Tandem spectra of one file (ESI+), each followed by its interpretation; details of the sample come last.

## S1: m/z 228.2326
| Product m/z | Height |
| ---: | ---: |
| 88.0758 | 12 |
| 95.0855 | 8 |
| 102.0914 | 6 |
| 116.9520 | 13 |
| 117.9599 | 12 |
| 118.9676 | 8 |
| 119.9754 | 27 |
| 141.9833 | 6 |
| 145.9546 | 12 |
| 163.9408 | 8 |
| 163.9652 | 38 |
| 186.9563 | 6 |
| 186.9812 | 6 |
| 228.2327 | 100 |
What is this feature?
The ion is C14H30NO+. RT 683 s.

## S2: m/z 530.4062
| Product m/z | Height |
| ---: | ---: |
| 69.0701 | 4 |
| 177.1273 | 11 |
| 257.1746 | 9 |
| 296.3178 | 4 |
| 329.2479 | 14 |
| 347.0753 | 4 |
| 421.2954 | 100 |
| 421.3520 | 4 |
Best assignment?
The ion is C29H56NO7+. This scan alone may not settle the call. Much of the strong signal is not assigned to this ion. RT 683 s.

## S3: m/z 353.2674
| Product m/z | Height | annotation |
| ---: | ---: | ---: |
| 67.0548 | 5 | C5H7+ |
| 79.0545 | 5 | C6H7+ |
| 81.0703 | 10 | C6H9+ |
| 93.0701 | 6 | C7H9+ |
| 95.0858 | 11 | C7H11+ |
| 107.0859 | 7 | C8H11+ |
| 109.1016 | 7 | C8H13+ |
| 121.1012 | 5 | C9H13+ |
| 135.1170 | 8 | C10H15+ |
| 149.1326 | 5 | C11H17+ |
| 243.2110 | 6 | C18H27+ |
| 261.2215 | 12 | C18H29O+ |
| 263.2370 | 5 | C18H31O+ |
| 353.2671 | 100 | C21H37O4+ precursor |
What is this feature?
Tentatively the lipid MG 18:3 (C21H36O4, [M+H]+). Estimated probability 0.54. RT 683 s.

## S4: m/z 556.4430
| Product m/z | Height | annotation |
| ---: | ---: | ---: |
| 87.0444 | 4 | C4H7O2+ |
| 89.0599 | 100 | C4H9O2+ |
| 133.0861 | 72 | C6H13O3+ |
| 177.1129 | 15 | C8H17O4+ |
| 283.1755 | 4 | C12H27O7+ |
| 371.2274 | 25 | C16H35O9+ |
Which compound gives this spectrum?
[M+NH4]+ of C28H58O9; probably Octaethylene glycol monododecyl ether, CCCCCCCCCCCCOCCOCCOCCOCCOCCOCCOCCOCCO or a near isomer. Likely class: Organooxygen compounds. Estimated probability 0.75. RT 685 s.
Possible structures for C28H58O9 [M+NH4]+ (probability): 75% Octaethylene glycol monododecyl ether, CCCCCCCCCCCCOCCOCCOCCOCCOCCOCCOCCOCCO; 25% none of these

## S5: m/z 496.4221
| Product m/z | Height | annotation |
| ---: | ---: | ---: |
| 89.0599 | 99 |  |
| 99.1101 | 5 |  |
| 125.8686 | 5 |  |
| 133.0860 | 75 |  |
| 161.1429 | 6 |  |
| 173.1165 | 6 | C9H17O3+ |
| 177.1124 | 20 |  |
| 205.2124 | 5 |  |
| 212.2704 | 5 |  |
| 283.1753 | 100 | C12H27O7+ |
| 451.3684 | 5 |  |
| 455.3126 | 45 |  |
| 496.4201 | 11 | C26H58NO7+ precursor |
Identity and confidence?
Ion C26H58NO7+, likely [M+NH4]+ of C26H54O7; structure open. Estimated probability 0.89. RT 686 s.
Possible structures for C26H54O7 [M+NH4]+ (probability): 30% 3,6,9,12,15,18-Hexaoxadotriacontan-1-ol, CCCCCCCCCCCCCCOCCOCCOCCOCCOCCOCCO; 7% CCCCCCCCCCCCC(C)OCCOCCOCCOCCOCCOCCO (in silico); 63% none of these

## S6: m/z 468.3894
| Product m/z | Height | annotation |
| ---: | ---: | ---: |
| 89.0599 | 100 |  |
| 133.0861 | 67 |  |
| 177.1123 | 19 |  |
| 195.1227 | 4 | C8H19O5+ |
| 239.1493 | 4 | C10H23O6+ |
| 283.1757 | 66 | C12H27O7+ |
Annotation?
Ion C24H54NO7+, likely [M+NH4]+ of C24H50O7; structure open. Estimated probability 0.84. RT 686 s.
Possible structures for C24H50O7 [M+NH4]+ (probability): 38% Hexaethylene glycol monododecyl ether, CCCCCCCCCCCCOCCOCCOCCOCCOCCOCCO; 5% CCCCCCCCCCC(C)OCCOCCOCCOCCOCCOCCO (in silico); 57% none of these

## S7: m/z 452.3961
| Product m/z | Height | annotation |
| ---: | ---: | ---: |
| 89.0599 | 67 |  |
| 133.0861 | 60 |  |
| 151.0971 | 6 | C6H15O4+ |
| 177.1128 | 7 |  |
| 239.1492 | 100 | C10H23O6+ |
| 407.3343 | 5 |  |
| 452.3979 | 15 | C24H54NO6+ precursor |
What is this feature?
[M+NH4]+ of C24H50O6; probably CCCCCCCCCCCCCCOCCOCCOCCOCCOCCO or a near isomer. Estimated probability 0.74. RT 687 s.
Possible structures for C24H50O6 [M+NH4]+ (probability): 74% CCCCCCCCCCCCCCOCCOCCOCCOCCOCCO; 26% none of these

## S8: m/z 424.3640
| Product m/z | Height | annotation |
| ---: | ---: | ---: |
| 89.0599 | 100 |  |
| 133.0861 | 66 |  |
| 151.0963 | 6 | C6H15O4+ |
| 177.1121 | 10 |  |
| 195.1229 | 5 | C8H19O5+ |
| 239.1493 | 95 | C10H23O6+ |
Best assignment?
[M+NH4]+ of C22H46O6; probably Laureth-5, CCCCCCCCCCCCOCCOCCOCCOCCOCCO or a near isomer. Estimated probability 0.78. RT 687 s.
Possible structures for C22H46O6 [M+NH4]+ (probability): 49% Laureth-5, CCCCCCCCCCCCOCCOCCOCCOCCOCCO; 17% CCCCCCCCCCC(C)OCCOCCOCCOCCOCCO; 9% CCCCCCCCCC(CC)OCCOCCOCCOCCOCCO; 4% CCCCCCCC(CCCC)OCCOCCOCCOCCOCCO; 21% none of these

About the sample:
Instrument: Q Exactive
Run details: method: reverse phase C18, positive ESI, Q Exactive; extract: methanol-water 1:1; material: Lettuce
Project: Burger ingredients common human diet
